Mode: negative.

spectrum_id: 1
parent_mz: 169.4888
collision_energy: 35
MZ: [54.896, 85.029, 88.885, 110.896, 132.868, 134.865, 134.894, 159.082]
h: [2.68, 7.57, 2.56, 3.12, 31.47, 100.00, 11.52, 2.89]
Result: Likely inorganic or metal-containing ion. Observed at 10.5 min.

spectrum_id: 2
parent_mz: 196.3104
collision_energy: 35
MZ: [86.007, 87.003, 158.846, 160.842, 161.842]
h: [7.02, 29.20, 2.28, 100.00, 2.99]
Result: Likely inorganic or metal-containing ion. This scan alone may not settle the call. Observed at 10.6 min.

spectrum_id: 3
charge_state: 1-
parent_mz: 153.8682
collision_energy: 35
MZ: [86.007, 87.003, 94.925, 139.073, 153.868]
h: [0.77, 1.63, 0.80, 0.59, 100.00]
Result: Likely inorganic or metal-containing ion. This scan alone may not settle the call. Observed at 10.6 min.

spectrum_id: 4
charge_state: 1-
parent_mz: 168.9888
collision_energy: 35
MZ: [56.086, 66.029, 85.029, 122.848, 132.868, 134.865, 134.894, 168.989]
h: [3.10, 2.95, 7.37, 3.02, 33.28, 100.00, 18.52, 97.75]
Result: Likely inorganic or metal-containing ion. Observed at 10.6 min.

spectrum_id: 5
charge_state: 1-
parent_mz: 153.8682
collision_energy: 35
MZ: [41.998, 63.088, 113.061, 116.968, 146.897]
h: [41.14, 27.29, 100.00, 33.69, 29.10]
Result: Likely inorganic or metal-containing ion. This scan alone may not settle the call. Observed at 10.6 min.

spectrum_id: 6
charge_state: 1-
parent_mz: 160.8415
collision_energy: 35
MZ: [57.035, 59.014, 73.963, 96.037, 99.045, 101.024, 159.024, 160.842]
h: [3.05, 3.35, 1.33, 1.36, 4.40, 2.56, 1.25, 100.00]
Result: Likely inorganic or metal-containing ion. This scan alone may not settle the call. Observed at 10.6 min.

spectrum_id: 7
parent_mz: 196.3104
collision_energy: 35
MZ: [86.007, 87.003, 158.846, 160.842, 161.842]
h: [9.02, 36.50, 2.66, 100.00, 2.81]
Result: Likely inorganic or metal-containing ion. This scan alone may not settle the call. Observed at 10.6 min.

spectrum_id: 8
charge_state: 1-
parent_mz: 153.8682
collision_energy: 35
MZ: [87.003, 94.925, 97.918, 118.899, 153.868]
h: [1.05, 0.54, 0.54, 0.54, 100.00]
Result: Likely inorganic or metal-containing ion. Observed at 10.6 min.

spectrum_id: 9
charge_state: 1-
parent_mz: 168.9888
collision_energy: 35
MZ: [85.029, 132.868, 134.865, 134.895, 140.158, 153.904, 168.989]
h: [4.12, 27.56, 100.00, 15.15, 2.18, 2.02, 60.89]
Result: Likely inorganic or metal-containing ion. Observed at 10.6 min.

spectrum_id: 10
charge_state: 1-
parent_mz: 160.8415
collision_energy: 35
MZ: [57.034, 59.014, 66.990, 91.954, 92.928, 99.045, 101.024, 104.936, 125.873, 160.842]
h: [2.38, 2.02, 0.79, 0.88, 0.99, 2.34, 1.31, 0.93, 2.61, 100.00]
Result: Likely inorganic or metal-containing ion. This scan alone may not settle the call. Observed at 10.6 min.

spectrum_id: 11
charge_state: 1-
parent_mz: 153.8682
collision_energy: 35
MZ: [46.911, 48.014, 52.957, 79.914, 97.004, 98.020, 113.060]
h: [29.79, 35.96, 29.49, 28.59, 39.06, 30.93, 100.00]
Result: Likely inorganic or metal-containing ion. This scan alone may not settle the call. Observed at 10.6 min.

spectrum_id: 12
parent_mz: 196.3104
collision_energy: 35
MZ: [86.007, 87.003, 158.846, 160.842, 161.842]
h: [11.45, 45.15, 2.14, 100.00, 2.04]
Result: Likely inorganic or metal-containing ion. This scan alone may not settle the call. Observed at 10.6 min.

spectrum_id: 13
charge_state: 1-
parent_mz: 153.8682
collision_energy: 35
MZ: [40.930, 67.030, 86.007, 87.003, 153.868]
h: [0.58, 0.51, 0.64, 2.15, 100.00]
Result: Likely inorganic or metal-containing ion. This scan alone may not settle the call. Observed at 10.6 min.

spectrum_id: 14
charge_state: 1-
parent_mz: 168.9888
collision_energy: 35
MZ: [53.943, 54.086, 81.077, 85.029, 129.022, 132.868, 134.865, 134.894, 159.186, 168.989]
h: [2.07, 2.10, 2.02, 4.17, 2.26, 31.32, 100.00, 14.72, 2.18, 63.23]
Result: Likely inorganic or metal-containing ion. Observed at 10.6 min.

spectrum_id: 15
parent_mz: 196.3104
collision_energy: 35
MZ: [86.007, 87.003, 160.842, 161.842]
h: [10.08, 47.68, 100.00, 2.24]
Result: Likely inorganic or metal-containing ion. This scan alone may not settle the call. Observed at 10.6 min.

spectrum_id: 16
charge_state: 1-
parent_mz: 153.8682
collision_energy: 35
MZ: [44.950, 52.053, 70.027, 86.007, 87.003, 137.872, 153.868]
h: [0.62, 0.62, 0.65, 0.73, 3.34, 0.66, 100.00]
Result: Likely inorganic or metal-containing ion. This scan alone may not settle the call. Observed at 10.6 min.

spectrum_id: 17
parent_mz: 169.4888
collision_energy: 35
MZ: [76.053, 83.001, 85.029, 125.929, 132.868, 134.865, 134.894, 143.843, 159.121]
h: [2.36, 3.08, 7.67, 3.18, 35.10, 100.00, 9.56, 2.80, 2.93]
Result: Likely inorganic or metal-containing ion. Observed at 10.6 min.

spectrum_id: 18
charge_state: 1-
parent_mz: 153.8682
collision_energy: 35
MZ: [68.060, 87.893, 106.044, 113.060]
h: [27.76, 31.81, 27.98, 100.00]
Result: Likely inorganic or metal-containing ion. This scan alone may not settle the call. Observed at 10.6 min.

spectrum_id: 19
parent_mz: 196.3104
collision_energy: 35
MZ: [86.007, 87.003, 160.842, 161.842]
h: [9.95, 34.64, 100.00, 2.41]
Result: Likely inorganic or metal-containing ion. This scan alone may not settle the call. Observed at 10.6 min.

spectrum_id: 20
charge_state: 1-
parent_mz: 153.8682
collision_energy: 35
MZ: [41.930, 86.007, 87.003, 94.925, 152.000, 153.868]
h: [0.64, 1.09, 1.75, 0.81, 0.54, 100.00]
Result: Likely inorganic or metal-containing ion. This scan alone may not settle the call. Observed at 10.6 min.

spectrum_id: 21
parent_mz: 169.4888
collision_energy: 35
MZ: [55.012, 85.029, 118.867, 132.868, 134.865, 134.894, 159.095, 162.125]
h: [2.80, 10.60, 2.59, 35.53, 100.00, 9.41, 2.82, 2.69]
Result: Likely inorganic or metal-containing ion. Observed at 10.6 min.

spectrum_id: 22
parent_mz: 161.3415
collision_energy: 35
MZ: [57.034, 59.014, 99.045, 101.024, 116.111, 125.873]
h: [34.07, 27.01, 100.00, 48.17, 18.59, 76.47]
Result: Unknown. Observed at 10.6 min.

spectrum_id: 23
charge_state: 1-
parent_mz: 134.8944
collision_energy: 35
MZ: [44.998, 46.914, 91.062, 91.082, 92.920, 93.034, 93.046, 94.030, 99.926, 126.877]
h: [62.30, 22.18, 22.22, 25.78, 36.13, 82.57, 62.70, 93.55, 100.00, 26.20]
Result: No annotation. Observed at 10.6 min.

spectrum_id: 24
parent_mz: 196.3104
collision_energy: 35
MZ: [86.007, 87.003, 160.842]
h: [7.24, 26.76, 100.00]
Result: Likely inorganic or metal-containing ion. This scan alone may not settle the call. Observed at 10.6 min.

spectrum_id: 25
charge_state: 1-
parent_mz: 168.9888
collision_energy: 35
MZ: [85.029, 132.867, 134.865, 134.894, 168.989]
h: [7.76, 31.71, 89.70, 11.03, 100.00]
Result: Likely inorganic or metal-containing ion. Observed at 10.6 min.

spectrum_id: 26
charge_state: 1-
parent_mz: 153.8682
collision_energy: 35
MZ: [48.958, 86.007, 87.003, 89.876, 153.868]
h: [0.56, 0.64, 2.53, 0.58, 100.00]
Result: Likely inorganic or metal-containing ion. This scan alone may not settle the call. Observed at 10.6 min.

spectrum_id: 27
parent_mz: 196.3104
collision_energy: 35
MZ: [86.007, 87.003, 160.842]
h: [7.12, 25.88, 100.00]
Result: Likely inorganic or metal-containing ion. This scan alone may not settle the call. Observed at 10.6 min.

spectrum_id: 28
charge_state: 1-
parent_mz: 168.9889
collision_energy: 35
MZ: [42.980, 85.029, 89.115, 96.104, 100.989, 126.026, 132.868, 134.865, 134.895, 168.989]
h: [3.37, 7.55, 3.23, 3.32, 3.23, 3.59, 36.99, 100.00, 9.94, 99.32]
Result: Likely inorganic or metal-containing ion. Observed at 10.7 min.

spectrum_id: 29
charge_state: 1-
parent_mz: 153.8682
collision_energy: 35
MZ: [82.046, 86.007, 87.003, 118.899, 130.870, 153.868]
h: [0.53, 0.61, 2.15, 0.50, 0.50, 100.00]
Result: Likely inorganic or metal-containing ion. This scan alone may not settle the call. Observed at 10.7 min.

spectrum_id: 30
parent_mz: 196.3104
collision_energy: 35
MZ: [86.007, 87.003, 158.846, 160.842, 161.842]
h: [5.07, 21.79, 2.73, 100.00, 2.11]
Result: Likely inorganic or metal-containing ion. This scan alone may not settle the call. Observed at 10.7 min.

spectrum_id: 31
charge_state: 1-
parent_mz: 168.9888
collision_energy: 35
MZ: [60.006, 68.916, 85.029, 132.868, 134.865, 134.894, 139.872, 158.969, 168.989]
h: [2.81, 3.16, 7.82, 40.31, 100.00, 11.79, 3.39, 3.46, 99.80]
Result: Likely inorganic or metal-containing ion. Observed at 10.7 min.

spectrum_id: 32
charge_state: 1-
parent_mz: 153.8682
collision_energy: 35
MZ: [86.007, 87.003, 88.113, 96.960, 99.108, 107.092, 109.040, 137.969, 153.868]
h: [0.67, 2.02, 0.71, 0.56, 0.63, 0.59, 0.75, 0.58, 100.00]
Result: Likely inorganic or metal-containing ion. This scan alone may not settle the call. Observed at 10.7 min.

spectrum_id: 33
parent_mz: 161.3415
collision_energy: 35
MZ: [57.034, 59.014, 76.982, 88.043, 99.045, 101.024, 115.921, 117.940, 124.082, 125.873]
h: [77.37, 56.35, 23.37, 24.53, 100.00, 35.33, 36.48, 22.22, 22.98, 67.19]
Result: Unknown. Observed at 10.7 min.

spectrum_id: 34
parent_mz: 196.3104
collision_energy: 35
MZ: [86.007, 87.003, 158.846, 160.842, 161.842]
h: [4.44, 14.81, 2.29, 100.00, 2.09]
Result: Likely inorganic or metal-containing ion. This scan alone may not settle the call. Observed at 10.7 min.

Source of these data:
Acquired on: Thermo Orbitrap Exploris 480
Study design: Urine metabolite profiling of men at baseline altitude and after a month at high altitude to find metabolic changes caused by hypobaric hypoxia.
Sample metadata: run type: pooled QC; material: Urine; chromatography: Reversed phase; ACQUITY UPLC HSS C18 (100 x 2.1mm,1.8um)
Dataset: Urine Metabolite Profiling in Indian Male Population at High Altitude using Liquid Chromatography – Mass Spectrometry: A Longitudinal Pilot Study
